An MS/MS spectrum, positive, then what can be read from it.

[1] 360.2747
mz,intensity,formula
55.0547,126,C4H7+
107.0855,125,C8H11+
109.0648,422,C7H9O+
111.0806,158,C7H11O+
127.0758,168,C7H11O2+
127.1115,147,C8H15O+
155.1068,262,C9H15O2+
169.0859,281,C9H13O3+ (loss of C10H25NO2)
175.1117,158,C12H15O+ (loss of C7H23NO4)
193.1585,182,C13H21O+ (loss of C6H17NO4)
211.1703,283,C13H23O2+ (loss of C6H15NO3)
261.1854,237,C17H25O2+ (loss of C2H13NO3)
279.1961,999,C17H27O3+ (loss of C2H11NO2)
297.2069,213,C17H29O4+ (loss of C2H9NO)
Ion C19H38NO5+, likely [M+NH4]+ of C19H34O5; structure open. Retention 4.3 min.

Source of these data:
Species: Homo sapiens
Mass spectrometer: Q Exactive
Material: skin swab
Data set: Pharm vs Control Skin study
Keywords: Skin, Metabolomics, Drugs
Accession: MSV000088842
